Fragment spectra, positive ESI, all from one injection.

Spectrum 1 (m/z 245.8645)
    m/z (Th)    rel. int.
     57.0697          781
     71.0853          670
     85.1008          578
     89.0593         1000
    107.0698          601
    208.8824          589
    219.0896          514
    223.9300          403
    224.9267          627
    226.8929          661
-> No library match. No confident formula. It comes off at 304 s.

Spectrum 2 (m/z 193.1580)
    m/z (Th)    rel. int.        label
     46.0650          323
     57.0697          354      C4H9+
     59.0489         1000     C3H7O+
    133.1008          195    C10H13+
    135.1164          224    C10H15+
    147.1163          164    C11H15+
    175.1112          125
    175.1478          169    C13H19+
    178.9995          117
    193.1580          419  precursor
-> Likely formula C13H20O ([M+H]+, ion C13H21O+). (p = 0.78). It comes off at 300 s.

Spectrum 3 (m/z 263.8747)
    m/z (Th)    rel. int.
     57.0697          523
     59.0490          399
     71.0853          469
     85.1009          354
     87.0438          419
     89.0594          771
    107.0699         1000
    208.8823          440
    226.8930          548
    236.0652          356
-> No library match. No confident formula. By mass alone: 59.0490 C3H7O+, 57.0697 C4H9+. It comes off at 304 s.

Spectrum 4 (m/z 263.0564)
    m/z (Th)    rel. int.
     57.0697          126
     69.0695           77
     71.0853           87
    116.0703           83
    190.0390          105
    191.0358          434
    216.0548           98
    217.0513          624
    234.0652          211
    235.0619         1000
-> Reads as metal adduct ion. (p = 0.51). It comes off at 304 s.

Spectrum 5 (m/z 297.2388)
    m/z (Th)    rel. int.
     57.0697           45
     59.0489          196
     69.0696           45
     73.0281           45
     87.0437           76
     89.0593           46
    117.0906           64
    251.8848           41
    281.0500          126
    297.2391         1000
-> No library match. No confident formula. By mass alone: 117.0906 C6H13O2+, 89.0593 C4H9O2+, 87.0437 C4H7O2+, 73.0281 C3H5O2+, 69.0696 C5H9+, 59.0489 C3H7O+, 57.0697 C4H9+. It comes off at 305 s.

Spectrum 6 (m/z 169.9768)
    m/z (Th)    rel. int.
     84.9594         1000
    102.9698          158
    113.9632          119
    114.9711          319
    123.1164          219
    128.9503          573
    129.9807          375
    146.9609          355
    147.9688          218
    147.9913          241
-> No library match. No confident formula. It comes off at 308 s.

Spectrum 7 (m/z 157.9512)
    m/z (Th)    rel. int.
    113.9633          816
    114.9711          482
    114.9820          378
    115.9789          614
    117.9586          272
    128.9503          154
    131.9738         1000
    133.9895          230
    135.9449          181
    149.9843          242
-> Reads as inorganic or metal-containing ion. (p = 0.80). It comes off at 305 s.

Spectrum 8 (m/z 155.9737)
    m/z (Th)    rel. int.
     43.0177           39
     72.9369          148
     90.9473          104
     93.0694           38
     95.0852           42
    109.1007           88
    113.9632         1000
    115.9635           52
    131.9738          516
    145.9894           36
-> Likely iron adduct ion: FeC4H6NO2+. (p = 0.97). It comes off at 299 s.

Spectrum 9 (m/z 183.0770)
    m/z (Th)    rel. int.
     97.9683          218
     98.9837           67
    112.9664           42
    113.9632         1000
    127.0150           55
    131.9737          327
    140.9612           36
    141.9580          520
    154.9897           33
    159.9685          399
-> Tentative composition C6H16O4P+. Some main peaks are unassigned, so the spectrum may be mixed. It comes off at 301 s.

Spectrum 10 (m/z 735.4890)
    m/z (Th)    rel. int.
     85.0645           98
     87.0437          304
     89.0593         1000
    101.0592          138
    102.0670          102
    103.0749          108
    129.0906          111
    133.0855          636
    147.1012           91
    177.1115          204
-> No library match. No confident formula. By mass alone: 147.1012 C7H15O3+, 133.0855 C6H13O3+, 129.0906 C7H13O2+, 103.0749 C5H11O2+, 101.0592 C5H9O2+, 89.0593 C4H9O2+, 87.0437 C4H7O2+, 85.0645 C5H9O+. It comes off at 300 s.

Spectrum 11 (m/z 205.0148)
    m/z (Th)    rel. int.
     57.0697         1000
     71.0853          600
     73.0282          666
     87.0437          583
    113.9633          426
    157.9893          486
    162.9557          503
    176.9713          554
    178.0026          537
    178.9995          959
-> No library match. No confident formula. By mass alone: 87.0437 C4H7O2+, 73.0282 C3H5O2+. It comes off at 303 s.

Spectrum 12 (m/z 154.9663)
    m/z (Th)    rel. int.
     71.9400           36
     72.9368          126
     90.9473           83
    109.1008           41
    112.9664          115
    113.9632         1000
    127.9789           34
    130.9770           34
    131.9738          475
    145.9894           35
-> Likely iron adduct ion: FeC4H5NO2+. (p = 0.97). It comes off at 305 s.

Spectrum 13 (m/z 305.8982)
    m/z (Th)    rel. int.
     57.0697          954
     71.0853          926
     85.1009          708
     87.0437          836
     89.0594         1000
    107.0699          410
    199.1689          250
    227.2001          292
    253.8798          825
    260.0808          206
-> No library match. No confident formula. By mass alone: 89.0594 C4H9O2+, 87.0437 C4H7O2+, 85.1009 C6H13+, 71.0853 C5H11+, 57.0697 C4H9+. It comes off at 308 s.

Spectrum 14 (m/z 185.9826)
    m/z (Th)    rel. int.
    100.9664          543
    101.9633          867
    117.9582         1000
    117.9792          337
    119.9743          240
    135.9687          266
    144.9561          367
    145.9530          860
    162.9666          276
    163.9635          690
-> Reads as inorganic or metal-containing ion. (p = 0.80). It comes off at 306 s.

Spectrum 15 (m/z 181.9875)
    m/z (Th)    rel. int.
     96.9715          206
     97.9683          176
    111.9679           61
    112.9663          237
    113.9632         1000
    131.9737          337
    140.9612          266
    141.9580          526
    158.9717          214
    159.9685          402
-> Reads as inorganic or metal-containing ion. (p = 0.80). It comes off at 303 s.

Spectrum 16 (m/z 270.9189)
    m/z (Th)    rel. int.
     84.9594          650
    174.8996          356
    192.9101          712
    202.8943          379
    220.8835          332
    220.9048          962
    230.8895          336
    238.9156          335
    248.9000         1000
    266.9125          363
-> Reads as inorganic or metal-containing ion. (p = 0.80). It comes off at 304 s.

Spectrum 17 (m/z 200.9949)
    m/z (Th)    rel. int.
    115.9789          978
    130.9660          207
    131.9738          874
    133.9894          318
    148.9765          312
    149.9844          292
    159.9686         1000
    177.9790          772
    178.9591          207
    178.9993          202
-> Reads as inorganic or metal-containing ion. (p = 0.80). It comes off at 302 s.

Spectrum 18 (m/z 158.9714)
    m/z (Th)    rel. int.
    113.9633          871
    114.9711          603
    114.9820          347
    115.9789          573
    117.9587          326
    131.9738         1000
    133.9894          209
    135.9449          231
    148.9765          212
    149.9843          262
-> Reads as inorganic or metal-containing ion. (p = 0.80). It comes off at 301 s.

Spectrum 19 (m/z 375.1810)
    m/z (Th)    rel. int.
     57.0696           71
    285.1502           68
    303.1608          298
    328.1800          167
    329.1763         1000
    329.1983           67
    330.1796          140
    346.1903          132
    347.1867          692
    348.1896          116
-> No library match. Tentative formulas, best first: C20H28N2O3P+, score 0.08. Mass differences fit CO to 347.1867, CH2O2 to 329.1763. By mass alone: 57.0696 C4H9+. It comes off at 303 s.

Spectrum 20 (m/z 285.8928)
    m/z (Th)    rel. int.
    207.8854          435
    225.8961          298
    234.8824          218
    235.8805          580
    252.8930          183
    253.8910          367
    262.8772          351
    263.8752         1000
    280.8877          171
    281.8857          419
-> Reads as inorganic or metal-containing ion. (p = 0.80). It comes off at 303 s.

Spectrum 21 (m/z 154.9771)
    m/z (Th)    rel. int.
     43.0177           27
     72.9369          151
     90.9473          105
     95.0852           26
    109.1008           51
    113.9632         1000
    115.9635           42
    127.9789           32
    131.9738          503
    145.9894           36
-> Likely iron adduct ion: FeC3H5N3O+. (p = 0.96). It comes off at 302 s.

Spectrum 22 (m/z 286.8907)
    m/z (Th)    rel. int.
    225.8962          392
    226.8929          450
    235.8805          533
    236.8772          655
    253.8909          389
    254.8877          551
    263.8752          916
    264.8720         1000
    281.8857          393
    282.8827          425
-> Reads as inorganic or metal-containing ion. (p = 0.80). It comes off at 300 s.

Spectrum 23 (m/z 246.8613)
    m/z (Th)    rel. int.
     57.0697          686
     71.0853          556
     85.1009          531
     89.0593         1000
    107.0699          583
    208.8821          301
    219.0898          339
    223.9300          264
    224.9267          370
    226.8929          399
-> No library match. No confident formula. It comes off at 307 s.

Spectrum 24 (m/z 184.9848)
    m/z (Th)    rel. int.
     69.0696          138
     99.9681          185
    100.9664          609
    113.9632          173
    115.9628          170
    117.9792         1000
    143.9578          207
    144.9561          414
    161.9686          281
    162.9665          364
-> Reads as inorganic or metal-containing ion. (p = 0.65). It comes off at 302 s.

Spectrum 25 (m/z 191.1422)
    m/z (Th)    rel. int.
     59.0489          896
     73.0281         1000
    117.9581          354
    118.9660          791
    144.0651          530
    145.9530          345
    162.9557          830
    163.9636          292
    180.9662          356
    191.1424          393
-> Tentative composition C13H19O+. Some main peaks are unassigned, so the spectrum may be mixed. It comes off at 301 s.

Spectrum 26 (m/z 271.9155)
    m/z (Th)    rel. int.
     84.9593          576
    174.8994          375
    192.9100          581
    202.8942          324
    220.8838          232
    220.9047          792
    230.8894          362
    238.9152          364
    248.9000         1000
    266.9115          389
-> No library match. No confident formula. It comes off at 299 s.

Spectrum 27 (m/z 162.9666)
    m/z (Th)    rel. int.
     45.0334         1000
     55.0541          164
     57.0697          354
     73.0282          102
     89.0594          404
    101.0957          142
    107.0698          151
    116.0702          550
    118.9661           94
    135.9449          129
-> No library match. No confident formula. It comes off at 304 s.

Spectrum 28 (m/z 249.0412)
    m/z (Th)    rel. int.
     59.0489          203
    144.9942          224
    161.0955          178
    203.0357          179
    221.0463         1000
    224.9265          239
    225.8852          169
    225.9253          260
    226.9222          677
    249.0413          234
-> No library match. No confident formula. Mass differences fit CO to 221.0463, CH2O2 to 203.0357. By mass alone: 59.0489 C3H7O+. It comes off at 305 s.

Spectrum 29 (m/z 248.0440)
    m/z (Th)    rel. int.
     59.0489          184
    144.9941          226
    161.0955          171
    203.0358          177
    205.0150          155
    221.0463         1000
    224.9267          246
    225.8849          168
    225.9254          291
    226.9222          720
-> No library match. No confident formula. By mass alone: 59.0489 C3H7O+. It comes off at 304 s.

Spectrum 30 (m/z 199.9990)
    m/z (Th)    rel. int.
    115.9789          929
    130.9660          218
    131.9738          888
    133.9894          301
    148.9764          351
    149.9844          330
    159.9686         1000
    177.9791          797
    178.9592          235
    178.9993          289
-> Reads as inorganic or metal-containing ion. (p = 0.80). It comes off at 307 s.

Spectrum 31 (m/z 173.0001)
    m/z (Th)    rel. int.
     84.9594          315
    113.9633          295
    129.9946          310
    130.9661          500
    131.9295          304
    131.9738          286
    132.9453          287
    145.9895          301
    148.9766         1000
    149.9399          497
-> Likely iron adduct ion: FeC4H9N2O2+. This scan alone may not settle the call. (p = 0.95). It comes off at 308 s.

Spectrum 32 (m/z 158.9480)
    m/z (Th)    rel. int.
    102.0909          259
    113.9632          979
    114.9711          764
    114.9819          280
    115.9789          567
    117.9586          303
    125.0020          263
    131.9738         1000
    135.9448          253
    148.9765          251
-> Likely iron adduct ion: FeC2H3N2O3+. (p = 0.97). It comes off at 299 s.

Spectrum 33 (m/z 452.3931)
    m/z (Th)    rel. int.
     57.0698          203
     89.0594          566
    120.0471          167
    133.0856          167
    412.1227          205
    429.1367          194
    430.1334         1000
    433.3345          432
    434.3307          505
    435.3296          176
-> Tentative composition C24H54NO6+. Some main peaks are unassigned, so the spectrum may be mixed. It comes off at 300 s.

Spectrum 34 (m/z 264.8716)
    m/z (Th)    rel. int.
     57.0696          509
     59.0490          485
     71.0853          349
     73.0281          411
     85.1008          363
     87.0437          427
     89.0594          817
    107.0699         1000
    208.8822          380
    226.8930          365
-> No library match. No confident formula. By mass alone: 59.0490 C3H7O+, 57.0696 C4H9+. It comes off at 301 s.

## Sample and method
Source: Archangium primigenium
Acquired on: Orbitrap Fusion
Method: Orbitrap Fusion
Study: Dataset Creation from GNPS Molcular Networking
